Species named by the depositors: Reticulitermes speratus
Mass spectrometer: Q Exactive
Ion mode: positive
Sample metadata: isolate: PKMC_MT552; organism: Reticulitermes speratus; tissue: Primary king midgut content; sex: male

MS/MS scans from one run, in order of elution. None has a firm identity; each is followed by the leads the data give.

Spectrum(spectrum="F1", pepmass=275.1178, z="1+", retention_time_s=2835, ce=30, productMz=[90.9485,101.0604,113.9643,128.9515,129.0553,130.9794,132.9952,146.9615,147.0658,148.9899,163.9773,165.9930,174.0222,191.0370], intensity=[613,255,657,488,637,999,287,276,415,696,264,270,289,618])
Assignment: Probably not a sample metabolite as such: iron adduct ion, FeC11H25NO3+. (p = 0.91)

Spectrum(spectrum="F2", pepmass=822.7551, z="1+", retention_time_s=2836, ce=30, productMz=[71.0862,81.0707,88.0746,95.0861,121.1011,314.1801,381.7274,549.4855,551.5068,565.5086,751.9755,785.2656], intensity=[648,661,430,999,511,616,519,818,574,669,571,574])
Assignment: Composition C51H100NO6+; not identified further.

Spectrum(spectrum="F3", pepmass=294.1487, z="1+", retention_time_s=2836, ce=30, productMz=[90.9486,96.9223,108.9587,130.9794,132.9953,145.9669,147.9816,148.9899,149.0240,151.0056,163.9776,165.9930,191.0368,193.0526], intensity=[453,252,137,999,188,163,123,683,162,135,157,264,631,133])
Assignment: Probably not a sample metabolite as such: iron adduct ion, FeC12H30O4+. (p = 0.83)

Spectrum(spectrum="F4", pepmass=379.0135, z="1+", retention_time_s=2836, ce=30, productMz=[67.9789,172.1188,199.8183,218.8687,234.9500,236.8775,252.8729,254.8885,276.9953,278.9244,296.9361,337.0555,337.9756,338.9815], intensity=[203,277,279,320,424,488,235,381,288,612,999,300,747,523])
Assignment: Likely inorganic or metal-containing ion. (p = 0.80)

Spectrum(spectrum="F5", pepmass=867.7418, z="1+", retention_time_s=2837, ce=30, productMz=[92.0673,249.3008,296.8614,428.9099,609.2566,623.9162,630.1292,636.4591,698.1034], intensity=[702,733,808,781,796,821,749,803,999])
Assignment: Composition C54H100NaO6+; not identified further. This ion alone may not settle the call. Some main peaks are unassigned, so the spectrum may be mixed.

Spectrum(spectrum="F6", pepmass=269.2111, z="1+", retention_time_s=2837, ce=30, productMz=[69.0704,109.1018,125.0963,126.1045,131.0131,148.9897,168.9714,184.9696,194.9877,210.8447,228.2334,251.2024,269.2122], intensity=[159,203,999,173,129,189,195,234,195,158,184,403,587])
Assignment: Composition C16H29O3+; not identified further. This ion alone may not settle the call.

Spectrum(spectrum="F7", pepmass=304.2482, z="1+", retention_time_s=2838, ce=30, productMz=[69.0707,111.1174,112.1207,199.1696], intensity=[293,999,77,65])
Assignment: Likely 2,2,4-Trimethyl-1,3-pentadienol diisobutyrate, CC(C)C(=O)OCC(C)(C)C(OC(=O)C(C)C)C(C)C (C16H30O4, [M+NH4]+). (p = 0.87).
Ranked candidates for C16H30O4 [M+NH4]+: 87% 2,2,4-Trimethyl-1,3-pentadienol diisobutyrate, CC(C)C(=O)OCC(C)(C)C(OC(=O)C(C)C)C(C)C; 4% (3-butanoyloxy-2,2,4-trimethylpentyl) butanoate, CCCC(=O)OCC(C)(C)C(OC(=O)CCC)C(C)C; 9% other
Peak assignments: 69.0707 = C5H9+; 111.1174 = C8H15+ loss of C8H19NO4; 199.1696 = C12H23O2+ loss of C4H11NO2

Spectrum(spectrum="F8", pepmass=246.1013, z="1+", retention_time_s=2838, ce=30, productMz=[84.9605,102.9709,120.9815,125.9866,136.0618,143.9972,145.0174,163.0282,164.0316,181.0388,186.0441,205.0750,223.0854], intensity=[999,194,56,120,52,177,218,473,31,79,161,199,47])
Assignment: Probably not a sample metabolite as such: calcium adduct ion, CaC9H20NO4+. (p = 0.85)

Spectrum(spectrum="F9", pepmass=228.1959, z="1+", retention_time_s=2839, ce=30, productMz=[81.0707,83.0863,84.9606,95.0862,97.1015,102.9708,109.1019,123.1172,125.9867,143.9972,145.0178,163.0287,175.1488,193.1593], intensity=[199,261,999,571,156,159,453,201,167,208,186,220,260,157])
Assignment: Composition C13H26NO2+; not identified further. (p = 1.00).
Peak assignments: 81.0707 = C6H9+ loss of C7H17NO2; 83.0863 = C6H11+ loss of C7H15NO2; 95.0862 = C7H11+ loss of C6H15NO2; 97.1015 = C7H13+ loss of C6H13NO2; 109.1019 = C8H13+ loss of C5H13NO2; 123.1172 = C9H15+ loss of C4H11NO2; 175.1488 = C13H19+ loss of 2 H2O + NH3; 193.1593 = C13H21O+ loss of H2O + NH3

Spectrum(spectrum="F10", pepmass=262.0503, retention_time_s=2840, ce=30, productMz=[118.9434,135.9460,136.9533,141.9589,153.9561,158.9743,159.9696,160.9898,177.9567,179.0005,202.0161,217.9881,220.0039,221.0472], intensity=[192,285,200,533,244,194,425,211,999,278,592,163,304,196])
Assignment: Likely inorganic or metal-containing ion. (p = 0.80)

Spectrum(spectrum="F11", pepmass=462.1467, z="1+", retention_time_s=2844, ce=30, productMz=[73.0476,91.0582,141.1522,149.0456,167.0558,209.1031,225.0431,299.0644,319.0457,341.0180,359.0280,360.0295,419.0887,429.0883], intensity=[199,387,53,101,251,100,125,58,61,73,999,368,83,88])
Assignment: Likely siloxane background ion. (p = 0.95)

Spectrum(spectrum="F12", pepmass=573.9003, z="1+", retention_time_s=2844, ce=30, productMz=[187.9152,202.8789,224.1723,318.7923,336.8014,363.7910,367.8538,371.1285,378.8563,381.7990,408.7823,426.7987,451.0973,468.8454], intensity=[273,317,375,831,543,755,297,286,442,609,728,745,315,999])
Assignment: Likely inorganic or metal-containing ion. (p = 0.65)

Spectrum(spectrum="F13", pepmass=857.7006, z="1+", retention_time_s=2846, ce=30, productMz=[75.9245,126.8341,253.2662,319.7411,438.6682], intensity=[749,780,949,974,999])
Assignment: Composition C52H98KO6+; not identified further. This ion alone may not settle the call. Some main peaks are unassigned, so the spectrum may be mixed.

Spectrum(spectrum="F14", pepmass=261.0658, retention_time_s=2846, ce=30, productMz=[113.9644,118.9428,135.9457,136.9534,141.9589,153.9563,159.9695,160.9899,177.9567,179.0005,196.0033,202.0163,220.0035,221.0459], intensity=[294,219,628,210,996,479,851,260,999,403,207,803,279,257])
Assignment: Probably not a sample metabolite as such: iron adduct ion, FeC9H19NO4+. (p = 0.83)

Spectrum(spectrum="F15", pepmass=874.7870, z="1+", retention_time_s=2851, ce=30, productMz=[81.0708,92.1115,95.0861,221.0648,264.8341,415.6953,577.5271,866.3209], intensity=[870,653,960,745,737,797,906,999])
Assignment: Composition C55H104NO6+; not identified further. This scan alone may not settle the call. Some main peaks are unassigned, so the spectrum may be mixed.

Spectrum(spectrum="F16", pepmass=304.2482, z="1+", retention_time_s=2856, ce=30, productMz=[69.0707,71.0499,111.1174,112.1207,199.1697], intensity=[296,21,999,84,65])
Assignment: Likely 2,2,4-Trimethyl-1,3-pentadienol diisobutyrate, CC(C)C(=O)OCC(C)(C)C(OC(=O)C(C)C)C(C)C (C16H30O4, [M+NH4]+). Class: Carboxylic acids and derivatives. (p = 0.87).
Ranked candidates for C16H30O4 [M+NH4]+: 87% 2,2,4-Trimethyl-1,3-pentadienol diisobutyrate, CC(C)C(=O)OCC(C)(C)C(OC(=O)C(C)C)C(C)C; 4% (3-butanoyloxy-2,2,4-trimethylpentyl) butanoate, CCCC(=O)OCC(C)(C)C(OC(=O)CCC)C(C)C; 9% other
Peak assignments: 69.0707 = C5H9+; 111.1174 = C8H15+ loss of C8H19NO4; 199.1697 = C12H23O2+ loss of C4H11NO2

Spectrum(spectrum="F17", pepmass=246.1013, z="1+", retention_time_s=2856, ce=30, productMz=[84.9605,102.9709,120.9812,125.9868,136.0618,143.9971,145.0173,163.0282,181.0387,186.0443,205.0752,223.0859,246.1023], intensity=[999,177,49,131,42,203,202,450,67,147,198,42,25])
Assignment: Probably not a sample metabolite as such: calcium adduct ion, CaC9H20NO4+. (p = 0.85)

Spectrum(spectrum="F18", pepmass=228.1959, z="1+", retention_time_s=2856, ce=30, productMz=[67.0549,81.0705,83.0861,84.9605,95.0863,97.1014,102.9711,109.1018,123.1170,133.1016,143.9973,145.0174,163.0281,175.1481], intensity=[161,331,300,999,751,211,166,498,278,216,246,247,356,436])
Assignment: Composition C13H26NO2+; not identified further. (p = 1.00).
Peak assignments: 67.0549 = C5H7+ loss of C8H19NO2; 81.0705 = C6H9+ loss of C7H17NO2; 83.0861 = C6H11+ loss of C7H15NO2; 95.0863 = C7H11+ loss of C6H15NO2; 97.1014 = C7H13+ loss of C6H13NO2; 109.1018 = C8H13+ loss of C5H13NO2; 123.1170 = C9H15+ loss of C4H11NO2; 133.1016 = C10H13+ loss of C3H13NO2; 175.1481 = C13H19+ loss of 2 H2O + NH3

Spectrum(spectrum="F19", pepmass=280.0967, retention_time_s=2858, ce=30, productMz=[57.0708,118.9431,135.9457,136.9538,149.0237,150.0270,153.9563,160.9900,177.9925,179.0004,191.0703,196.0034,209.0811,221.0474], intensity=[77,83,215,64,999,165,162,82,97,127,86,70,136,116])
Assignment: Tentative formulas, best first: C17H14NO3+ 0.56. Top candidate: [M+H]+ of C17H13NO3. If C17H14NO3+: fragment formulas: 191.0703 C11H11O3+, 149.0237 C8H5O3+.

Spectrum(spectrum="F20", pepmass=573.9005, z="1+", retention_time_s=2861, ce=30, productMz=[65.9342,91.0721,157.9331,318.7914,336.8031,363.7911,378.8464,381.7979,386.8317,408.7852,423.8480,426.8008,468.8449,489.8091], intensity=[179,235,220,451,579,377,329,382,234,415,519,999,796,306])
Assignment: Likely inorganic or metal-containing ion. (p = 0.80)

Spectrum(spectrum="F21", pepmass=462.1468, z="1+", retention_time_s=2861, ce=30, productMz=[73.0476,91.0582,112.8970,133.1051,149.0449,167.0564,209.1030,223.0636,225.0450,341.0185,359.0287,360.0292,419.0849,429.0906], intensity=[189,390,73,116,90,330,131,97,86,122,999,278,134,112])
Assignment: Likely siloxane background ion. (p = 0.95)

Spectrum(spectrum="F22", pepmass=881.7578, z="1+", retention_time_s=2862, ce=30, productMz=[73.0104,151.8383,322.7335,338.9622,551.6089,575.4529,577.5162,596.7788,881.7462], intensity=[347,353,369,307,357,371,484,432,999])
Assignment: Composition C55H102NaO6+; not identified further. This ion alone may not settle the call. Some main peaks are unassigned, so the spectrum may be mixed.

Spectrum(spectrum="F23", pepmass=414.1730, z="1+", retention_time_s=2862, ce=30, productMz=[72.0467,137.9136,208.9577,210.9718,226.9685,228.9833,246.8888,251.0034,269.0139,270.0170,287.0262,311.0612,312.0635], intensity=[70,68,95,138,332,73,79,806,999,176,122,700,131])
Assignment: Probably not a sample metabolite as such: iron adduct ion, FeC16H38O6S+. (p = 0.77)

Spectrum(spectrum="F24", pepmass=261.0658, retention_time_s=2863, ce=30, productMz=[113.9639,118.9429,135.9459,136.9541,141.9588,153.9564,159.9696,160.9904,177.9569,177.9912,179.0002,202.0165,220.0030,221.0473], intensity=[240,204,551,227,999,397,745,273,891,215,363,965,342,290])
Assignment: Probably not a sample metabolite as such: iron adduct ion, FeC9H19NO4+. (p = 0.83)

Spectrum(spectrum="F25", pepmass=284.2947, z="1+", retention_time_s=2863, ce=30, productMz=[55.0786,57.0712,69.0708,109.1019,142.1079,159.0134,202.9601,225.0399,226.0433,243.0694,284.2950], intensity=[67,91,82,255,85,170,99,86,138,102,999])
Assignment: Tentative composition C18H38NO+.

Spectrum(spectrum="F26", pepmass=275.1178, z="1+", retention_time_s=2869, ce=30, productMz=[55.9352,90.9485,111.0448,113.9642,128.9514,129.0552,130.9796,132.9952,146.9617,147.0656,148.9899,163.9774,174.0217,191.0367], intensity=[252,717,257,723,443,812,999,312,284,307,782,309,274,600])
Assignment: Probably not a sample metabolite as such: iron adduct ion, FeC11H25NO3+. (p = 0.91)

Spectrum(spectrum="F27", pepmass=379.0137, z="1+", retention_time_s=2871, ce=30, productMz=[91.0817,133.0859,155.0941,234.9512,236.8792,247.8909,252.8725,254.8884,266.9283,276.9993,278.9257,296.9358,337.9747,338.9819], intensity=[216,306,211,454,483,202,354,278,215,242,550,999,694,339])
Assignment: Likely inorganic or metal-containing ion. (p = 0.80)

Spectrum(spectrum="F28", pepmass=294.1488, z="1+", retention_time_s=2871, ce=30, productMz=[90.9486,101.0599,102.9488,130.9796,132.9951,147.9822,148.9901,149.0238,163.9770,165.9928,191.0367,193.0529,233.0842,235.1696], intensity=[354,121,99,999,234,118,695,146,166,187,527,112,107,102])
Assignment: Probably not a sample metabolite as such: iron adduct ion, FeC12H30O4+. (p = 0.83)

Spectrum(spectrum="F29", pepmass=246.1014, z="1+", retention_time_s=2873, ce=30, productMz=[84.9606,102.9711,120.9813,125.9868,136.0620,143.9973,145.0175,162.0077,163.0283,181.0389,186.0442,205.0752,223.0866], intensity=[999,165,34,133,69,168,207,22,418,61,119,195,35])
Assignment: Probably not a sample metabolite as such: calcium adduct ion, CaC9H20NO4+. (p = 0.85)
